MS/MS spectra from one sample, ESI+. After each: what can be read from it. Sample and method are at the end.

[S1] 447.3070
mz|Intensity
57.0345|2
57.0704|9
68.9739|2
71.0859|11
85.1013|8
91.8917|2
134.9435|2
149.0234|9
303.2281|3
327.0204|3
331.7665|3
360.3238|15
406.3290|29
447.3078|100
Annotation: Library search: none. No formula scored well. Low-mass fragments fit 85.1013 C6H13+, 71.0859 C5H11+, 57.0704 C4H9+. Retention 12.2 min.

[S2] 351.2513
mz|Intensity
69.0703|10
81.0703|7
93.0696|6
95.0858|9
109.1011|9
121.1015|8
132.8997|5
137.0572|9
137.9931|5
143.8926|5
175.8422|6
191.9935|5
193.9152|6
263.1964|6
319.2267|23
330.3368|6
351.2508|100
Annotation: Tentative composition C19H36NaO4+. This ion alone may not settle the call. Retention 11.3 min.

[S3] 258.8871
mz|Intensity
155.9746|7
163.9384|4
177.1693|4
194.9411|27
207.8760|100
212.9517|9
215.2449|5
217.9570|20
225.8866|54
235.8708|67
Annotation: Probably not a sample metabolite as such: iron adduct ion, Fe2C4H5NO5+. Confidence 0.76. Retention 14.5 min.

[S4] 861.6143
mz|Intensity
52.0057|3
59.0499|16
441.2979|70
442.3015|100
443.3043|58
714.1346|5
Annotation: Tentative composition C52H84NaO8+. What was isolated is the M+2 isotope of that ion. Retention 12.9 min.

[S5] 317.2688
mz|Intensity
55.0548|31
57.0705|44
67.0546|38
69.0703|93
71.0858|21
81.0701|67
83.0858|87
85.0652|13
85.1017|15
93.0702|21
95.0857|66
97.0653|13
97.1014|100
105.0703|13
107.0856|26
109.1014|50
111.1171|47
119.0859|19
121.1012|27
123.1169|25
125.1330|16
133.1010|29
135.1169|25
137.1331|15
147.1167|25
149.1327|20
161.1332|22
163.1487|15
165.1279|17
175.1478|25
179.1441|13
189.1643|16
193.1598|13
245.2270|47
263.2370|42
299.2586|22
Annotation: Likely 9,10-Dihydroxystearic acid, CCCCCCCCC(O)C(O)CCCCCCCC(=O)O or a close isomer (C18H36O4, [M+H]+). Confidence 0.84. Retention 10.7 min.
Peak assignments: 55.0548: C4H7+ | 57.0705: C4H9+ | 67.0546: C5H7+ | 69.0703: C5H9+ | 71.0858: C5H11+ | 81.0701: C6H9+ | 83.0858: C6H11+ | 85.0652: C5H9O+ | 85.1017: C6H13+ | 93.0702: C7H9+ | 95.0857: C7H11+ | 97.0653: C6H9O+ | 97.1014: C7H13+ | 105.0703: C8H9+ | 107.0856: C8H11+ | 109.1014: C8H13+ | 111.1171: C8H15+ | 119.0859: C9H11+ | 121.1012: C9H13+ | 123.1169: C9H15+ | 125.1330: C9H17+ | 133.1010: C10H13+ | 135.1169: C10H15+ | 137.1331: C10H17+ | 147.1167: C11H15+ | 149.1327: C11H17+ | 161.1332: C12H17+ | 163.1487: C12H19+ | 165.1279: C11H17O+ | 245.2270: C18H29+ (loss of H8O4) | 263.2370: C18H31O+ (loss of 3 H2O) | 299.2586: C18H35O3+ (loss of H2O)

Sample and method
Mass spectrometer: Q Exactive
This injection: extract: methanol-water 1:1; material: Burger; method: reverse phase C18, positive ESI, Q Exactive
Project: Burger ingredients common human diet
MassIVE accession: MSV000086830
